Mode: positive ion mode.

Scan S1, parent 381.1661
moz:105.0701 rel:284 label:C8H9+
moz:119.0857 rel:191 label:C9H11+
moz:164.1070 rel:184 label:C10H14NO+
moz:196.1331 rel:184 label:C11H18NO2+
moz:284.1857 rel:576
moz:349.1390 rel:171
moz:363.1129 rel:337
moz:363.1599 rel:265
moz:364.1414 rel:255 label:C18H22NO7+ (loss of NH3)
moz:381.1650 rel:999 label:precursor
Ion formula probably C18H25N2O7+. Another ion of the same compound would help confirm this. Observed at 3.9 min.

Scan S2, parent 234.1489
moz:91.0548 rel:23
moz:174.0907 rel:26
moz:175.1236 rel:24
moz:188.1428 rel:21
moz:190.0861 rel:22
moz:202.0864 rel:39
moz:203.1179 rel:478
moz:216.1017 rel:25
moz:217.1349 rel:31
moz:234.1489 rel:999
Ion formula probably C14H20NO2+. A better scan would help confirm this. Observed at 3.9 min.

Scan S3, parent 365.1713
moz:120.0811 rel:72 label:C8H10N+
moz:194.1180 rel:122 label:C11H16NO2+
moz:319.1248 rel:70
moz:333.1115 rel:107
moz:333.1424 rel:119
moz:347.1221 rel:158
moz:347.1617 rel:128 label:C18H23N2O5+ (loss of H2O)
moz:348.1065 rel:74
moz:348.1469 rel:117
moz:365.1717 rel:999 label:precursor
Ion formula probably C18H25N2O6+. Observed at 3.9 min.

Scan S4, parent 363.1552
moz:194.1175 rel:263 label:C11H16NO2+
moz:215.1066 rel:61 label:C14H15O2+
moz:285.1205 rel:61 label:C13H19NO6+•
moz:303.1337 rel:104 label:C16H19N2O4+ (loss of C2H4O2)
moz:317.1465 rel:70
moz:318.1371 rel:68
moz:331.1295 rel:130 label:C17H19N2O5+ (loss of CH4O)
moz:345.1432 rel:225
moz:346.1335 rel:147
moz:363.1550 rel:999 label:precursor
Ion formula probably C18H23N2O6+. Observed at 3.9 min.

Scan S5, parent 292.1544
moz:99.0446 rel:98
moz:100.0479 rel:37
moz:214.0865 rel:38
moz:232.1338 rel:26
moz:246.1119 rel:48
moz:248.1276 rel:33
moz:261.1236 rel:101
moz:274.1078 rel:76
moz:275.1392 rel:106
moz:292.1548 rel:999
Ion formula probably C16H22NO4+. Observed at 3.9 min.

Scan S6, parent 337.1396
moz:277.1175 rel:114
moz:287.1026 rel:130 label:C15H15N2O4+ (loss of CH6O2)
moz:291.1325 rel:115
moz:292.1183 rel:103 label:C15H18NO5+ (loss of CH3NO)
moz:305.1136 rel:270 label:C15H17N2O5+ (loss of CH4O)
moz:305.1501 rel:134
moz:319.1278 rel:337
moz:319.1659 rel:116
moz:320.1137 rel:176 label:C16H18NO6+ (loss of NH3)
moz:337.1391 rel:999 label:precursor
The ion is C16H21N2O6+. Observed at 4.0 min.

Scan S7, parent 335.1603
moz:72.0818 rel:75 label:C4H10N+
moz:120.0807 rel:79 label:C8H10N+
moz:275.1030 rel:76 label:C14H15N2O4+ (loss of C3H8O)
moz:289.1156 rel:67
moz:303.0983 rel:63
moz:303.1352 rel:134 label:C16H19N2O4+ (loss of CH4O)
moz:317.1122 rel:133
moz:317.1505 rel:143 label:C17H21N2O4+ (loss of H2O)
moz:318.1370 rel:100
moz:335.1619 rel:999 label:precursor
Likely formula C17H22N2O5 ([M+H]+, ion C17H23N2O5+). Observed at 4.0 min.
Possible structures for C17H19NO5 [M+NH4]+ (probability): Clivonine, CN1CCC2CC(O)C3OC(=O)c4cc5c(cc4C3C21)OCO5 0.13; crinamidine, COc1c2c(cc3c1OCO3)C13CCN(C2)C1CC(O)C1OC13 0.09; something else 0.78

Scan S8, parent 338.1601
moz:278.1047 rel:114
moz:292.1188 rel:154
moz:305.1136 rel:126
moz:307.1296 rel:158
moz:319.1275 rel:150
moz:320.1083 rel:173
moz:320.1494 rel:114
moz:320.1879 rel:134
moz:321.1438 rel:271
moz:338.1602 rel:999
Ion formula probably C17H24NO6+. A better scan would help confirm this. Observed at 4.0 min.

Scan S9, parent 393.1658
moz:70.0659 rel:106 label:C4H8N+
moz:329.1071 rel:110
moz:333.1442 rel:113 label:C17H21N2O5+ (loss of C2H4O2)
moz:347.1179 rel:125
moz:348.1470 rel:104
moz:361.1403 rel:181 label:C18H21N2O6+ (loss of CH4O)
moz:375.1160 rel:109
moz:375.1568 rel:304 label:C19H23N2O6+ (loss of H2O)
moz:376.1430 rel:133
moz:393.1658 rel:999 label:precursor
Ion formula probably C19H25N2O7+. A better scan would help confirm this. Observed at 4.0 min.

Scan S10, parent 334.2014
moz:116.0710 rel:47 label:C5H10NO2+
moz:164.1436 rel:42 label:C11H18N+
moz:186.0763 rel:56 label:C8H12NO4+
moz:228.0862 rel:28
moz:289.1146 rel:33
moz:303.0975 rel:29
moz:303.1346 rel:54
moz:317.1119 rel:48
moz:317.1494 rel:54
moz:334.2015 rel:999 label:precursor
Ion formula probably C19H28NO4+. A better scan would help confirm this. Observed at 4.0 min.

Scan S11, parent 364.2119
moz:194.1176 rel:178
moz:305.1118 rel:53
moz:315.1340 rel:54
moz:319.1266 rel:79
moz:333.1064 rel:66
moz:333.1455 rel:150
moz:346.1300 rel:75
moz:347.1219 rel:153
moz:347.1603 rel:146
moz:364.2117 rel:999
Ion formula probably C20H30NO5+. A better scan would help confirm this. Observed at 4.0 min.

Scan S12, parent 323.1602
moz:124.0756 rel:71 label:C7H10NO+
moz:246.1119 rel:78
moz:273.1235 rel:115 label:C15H17N2O3+ (loss of CH6O2)
moz:291.0989 rel:75
moz:291.1342 rel:215 label:C15H19N2O4+ (loss of CH4O)
moz:305.1131 rel:190
moz:305.1499 rel:227 label:C16H21N2O4+ (loss of H2O)
moz:306.0977 rel:111
moz:306.1349 rel:157 label:C16H20NO5+ (loss of NH3)
moz:323.1609 rel:999 label:precursor
Ion formula probably C16H23N2O5+. Observed at 4.0 min.

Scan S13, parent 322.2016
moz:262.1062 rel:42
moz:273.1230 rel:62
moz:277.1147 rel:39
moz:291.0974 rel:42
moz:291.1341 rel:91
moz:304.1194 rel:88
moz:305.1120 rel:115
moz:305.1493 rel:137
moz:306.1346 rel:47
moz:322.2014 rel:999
Ion formula probably C18H28NO4+. Another ion of the same compound would help confirm this. Observed at 4.0 min.

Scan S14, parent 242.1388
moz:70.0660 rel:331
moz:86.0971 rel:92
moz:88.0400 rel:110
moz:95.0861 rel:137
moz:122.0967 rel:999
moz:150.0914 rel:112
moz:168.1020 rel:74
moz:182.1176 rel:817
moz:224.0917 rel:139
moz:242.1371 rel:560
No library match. Formula: undetermined. Mass differences fit C2H4O2 to 182.1176. Low-mass fragments fit 122.0967 C8H12N+, 95.0861 C7H11+, 88.0400 C3H6NO2+, 86.0971 C5H12N+. Observed at 4.0 min.

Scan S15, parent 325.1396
moz:124.0758 rel:186 label:C7H10NO+
moz:124.1122 rel:215 label:C8H14N+
moz:191.0827 rel:187 label:C10H11N2O2+
moz:208.0968 rel:230 label:C11H14NO3+
moz:275.1027 rel:533 label:C14H15N2O4+ (loss of CH6O2)
moz:280.1156 rel:200
moz:293.1133 rel:443 label:C14H17N2O5+ (loss of CH4O)
moz:307.1284 rel:486
moz:308.1133 rel:380 label:C15H18NO6+ (loss of NH3)
moz:325.1394 rel:999 label:precursor
Likely formula C15H20N2O6 ([M+H]+, ion C15H21N2O6+). Observed at 4.0 min.

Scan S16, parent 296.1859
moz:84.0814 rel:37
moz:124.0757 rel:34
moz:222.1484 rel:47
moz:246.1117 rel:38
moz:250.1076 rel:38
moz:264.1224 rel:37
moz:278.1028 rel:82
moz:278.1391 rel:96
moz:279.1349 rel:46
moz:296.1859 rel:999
Ion formula probably C16H26NO4+. A better scan would help confirm this. Observed at 4.0 min.

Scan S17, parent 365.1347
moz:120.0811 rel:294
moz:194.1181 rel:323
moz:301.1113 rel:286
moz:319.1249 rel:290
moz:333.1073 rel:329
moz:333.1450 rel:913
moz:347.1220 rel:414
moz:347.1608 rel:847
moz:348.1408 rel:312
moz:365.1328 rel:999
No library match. Formula: undetermined. Low-mass fragments fit 120.0811 C8H10N+. Commonly read as 120.0811 (phenylalanine immonium), though other structures fit. Observed at 4.0 min.

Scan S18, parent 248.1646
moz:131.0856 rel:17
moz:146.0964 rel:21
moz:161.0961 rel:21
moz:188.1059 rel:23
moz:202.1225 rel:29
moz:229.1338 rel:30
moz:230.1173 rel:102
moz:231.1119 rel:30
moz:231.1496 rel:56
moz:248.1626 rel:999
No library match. Formula: undetermined. Mass differences fit C2H6O to 202.1225. Low-mass fragments fit 146.0964 C10H12N+, 131.0856 C10H11+. Observed at 4.0 min.

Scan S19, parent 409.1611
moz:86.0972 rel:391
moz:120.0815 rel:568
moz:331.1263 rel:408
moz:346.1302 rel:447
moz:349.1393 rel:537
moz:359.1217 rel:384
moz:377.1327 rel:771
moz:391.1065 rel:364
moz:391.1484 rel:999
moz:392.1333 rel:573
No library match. Formula: undetermined. Low-mass fragments fit 120.0815 C8H10N+, 86.0972 C5H12N+. Commonly read as 120.0815 (phenylalanine immonium), 86.0972 (leucine or isoleucine immonium), though other structures fit. Observed at 4.0 min.

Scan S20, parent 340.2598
moz:69.0715 rel:53
moz:96.0813 rel:241 label:C6H10N+
moz:113.1077 rel:138 label:C6H13N2+
moz:114.0917 rel:347 label:C6H12NO+
moz:209.1648 rel:541 label:C12H21N2O+
moz:226.1914 rel:89 label:C12H24N3O+
moz:227.1752 rel:270 label:C12H23N2O2+
moz:322.2488 rel:978 label:C18H32N3O2+ (loss of H2O)
moz:323.2526 rel:122
moz:340.2590 rel:999 label:precursor
[M+H]+ of C18H33N3O3, probably O=C1CCCCCNC(=O)CCCCCNC(=O)CCCCCN1. Class: Lactams. Observed at 4.0 min.
Possible structures for C18H33N3O3 [M+H]+ (probability): O=C1CCCCCNC(=O)CCCCCNC(=O)CCCCCN1 0.75; something else 0.25

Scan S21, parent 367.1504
moz:233.1292 rel:298 label:C13H17N2O2+
moz:290.1038 rel:271 label:C15H16NO5+ (loss of C2H7NO2)
moz:304.1192 rel:236 label:C16H18NO5+ (loss of CH5NO2)
moz:317.1145 rel:325 label:C16H17N2O5+ (loss of CH6O2)
moz:335.1241 rel:536 label:C16H19N2O6+ (loss of CH4O)
moz:349.1393 rel:590 label:C17H21N2O6+ (loss of H2O)
moz:349.1774 rel:292
moz:350.1214 rel:360
moz:350.2335 rel:584
moz:367.1493 rel:999 label:precursor
Ion formula probably C17H23N2O7+. Observed at 4.0 min.

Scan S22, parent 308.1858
moz:120.0811 rel:238 label:C8H10N+
moz:150.0775 rel:420 label:C5H12NO4+
moz:162.0761 rel:78 label:C6H12NO4+
moz:246.1126 rel:75 label:C14H16NO3+ (loss of C3H10O)
moz:263.1402 rel:95
moz:275.1400 rel:76
moz:277.1187 rel:96
moz:289.1548 rel:106
moz:291.1339 rel:112
moz:308.1857 rel:999 label:precursor
Likely formula C17H25NO4 ([M+H]+, ion C17H26NO4+). A better scan would help confirm this. Observed at 4.0 min.

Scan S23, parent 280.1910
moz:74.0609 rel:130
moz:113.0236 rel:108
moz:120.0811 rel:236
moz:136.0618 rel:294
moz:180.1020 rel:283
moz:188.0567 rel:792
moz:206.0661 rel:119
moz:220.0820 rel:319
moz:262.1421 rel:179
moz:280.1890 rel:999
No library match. Formula: undetermined. Low-mass fragments fit 120.0811 C8H10N+, 113.0236 C5H5O3+, 74.0609 C3H8NO+. Commonly read as 120.0811 (phenylalanine immonium), though other structures fit. Observed at 4.0 min.

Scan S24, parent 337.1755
moz:124.0759 rel:99 label:C7H10NO+
moz:291.1319 rel:101
moz:292.1187 rel:106 label:C15H18NO5+ (loss of C2H7N)
moz:305.1133 rel:222
moz:305.1496 rel:111 label:C16H21N2O4+ (loss of CH4O)
moz:319.1277 rel:265
moz:319.1654 rel:120 label:C17H23N2O4+ (loss of H2O)
moz:320.1137 rel:178
moz:320.1515 rel:100
moz:337.1770 rel:999 label:precursor
Ion formula probably C17H25N2O5+. A better scan would help confirm this. Observed at 4.1 min.

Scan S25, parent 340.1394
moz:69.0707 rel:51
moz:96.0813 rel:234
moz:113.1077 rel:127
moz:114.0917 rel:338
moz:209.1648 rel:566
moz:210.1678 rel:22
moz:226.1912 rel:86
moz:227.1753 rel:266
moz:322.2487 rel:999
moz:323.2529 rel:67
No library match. Formula: undetermined. Low-mass fragments fit 114.0917 C6H12NO+, 113.1077 C6H13N2+, 96.0813 C6H10N+. Observed at 4.1 min.

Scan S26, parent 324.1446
moz:124.1123 rel:989 label:C8H14N+
moz:184.1336 rel:260 label:C10H18NO2+
moz:275.1037 rel:308
moz:291.1349 rel:241
moz:293.1146 rel:258
moz:305.1501 rel:275
moz:306.0984 rel:275
moz:306.1348 rel:414 label:C16H20NO5+ (loss of H2O)
moz:307.1292 rel:393
moz:324.1460 rel:999 label:precursor
Ion formula probably C16H22NO6+. Observed at 4.1 min.

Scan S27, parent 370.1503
moz:70.0661 rel:483
moz:175.0761 rel:402 label:C11H11O2+
moz:252.1233 rel:448 label:C13H18NO4+
moz:278.1039 rel:481 label:C14H16NO5+ (loss of C3H8O3)
moz:334.1288 rel:395 label:C17H20NO6+ (loss of 2 H2O)
moz:338.1219 rel:463
moz:351.1543 rel:505
moz:352.1004 rel:525
moz:352.1392 rel:999 label:C17H22NO7+ (loss of H2O)
moz:370.1494 rel:694 label:precursor
Ion formula probably C17H24NO8+. Observed at 4.1 min.

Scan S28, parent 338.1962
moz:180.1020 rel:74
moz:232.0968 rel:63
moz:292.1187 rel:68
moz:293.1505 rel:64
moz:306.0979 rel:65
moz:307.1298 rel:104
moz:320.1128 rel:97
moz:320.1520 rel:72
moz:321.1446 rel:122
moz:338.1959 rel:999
Ion formula probably C18H28NO5+. A better scan would help confirm this. Observed at 4.1 min.

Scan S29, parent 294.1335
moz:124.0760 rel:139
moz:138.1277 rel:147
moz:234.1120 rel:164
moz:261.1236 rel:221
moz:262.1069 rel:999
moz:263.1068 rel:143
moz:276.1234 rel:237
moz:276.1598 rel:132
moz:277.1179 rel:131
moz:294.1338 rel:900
Likely formula C15H19NO5 ([M+H]+, ion C15H20NO5+). Observed at 4.1 min.

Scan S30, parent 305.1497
moz:245.1325 rel:44
moz:246.1112 rel:47
moz:259.1403 rel:48
moz:260.0912 rel:46
moz:260.1264 rel:45
moz:273.1234 rel:81 label:C15H17N2O3+ (loss of CH4O)
moz:287.1026 rel:63
moz:287.1386 rel:223
moz:288.1240 rel:72 label:C16H18NO4+ (loss of NH3)
moz:305.1504 rel:999 label:precursor
The ion is C16H21N2O4+. Observed at 4.1 min.

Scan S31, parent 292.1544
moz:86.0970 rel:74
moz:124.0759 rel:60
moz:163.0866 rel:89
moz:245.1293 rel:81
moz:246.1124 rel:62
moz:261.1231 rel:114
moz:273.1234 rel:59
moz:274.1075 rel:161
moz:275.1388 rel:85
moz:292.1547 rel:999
Ion formula probably C16H22NO4+. A better scan would help confirm this. Observed at 4.2 min.

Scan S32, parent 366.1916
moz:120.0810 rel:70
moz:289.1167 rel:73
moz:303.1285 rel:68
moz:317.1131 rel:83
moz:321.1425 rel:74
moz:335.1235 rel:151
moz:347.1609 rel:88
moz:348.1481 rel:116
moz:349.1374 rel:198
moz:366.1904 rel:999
Ion formula probably C19H28NO6+. A better scan would help confirm this. Observed at 4.2 min.

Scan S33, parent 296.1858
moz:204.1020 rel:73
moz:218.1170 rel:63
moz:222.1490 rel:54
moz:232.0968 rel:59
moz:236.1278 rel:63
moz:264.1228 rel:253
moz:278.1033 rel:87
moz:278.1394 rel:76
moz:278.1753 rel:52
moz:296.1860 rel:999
Ion formula probably C16H26NO4+. Observed at 4.2 min.

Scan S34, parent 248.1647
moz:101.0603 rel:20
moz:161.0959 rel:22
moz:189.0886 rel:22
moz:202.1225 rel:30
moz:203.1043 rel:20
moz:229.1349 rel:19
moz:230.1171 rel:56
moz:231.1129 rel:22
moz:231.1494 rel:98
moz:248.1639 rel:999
The ion is C15H22NO2+. Observed at 4.2 min.

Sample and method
Listed for the study as a whole: Synechococcus, environmental samples
MS platform: Q Exactive
Method: Pos mode, MS2
Title: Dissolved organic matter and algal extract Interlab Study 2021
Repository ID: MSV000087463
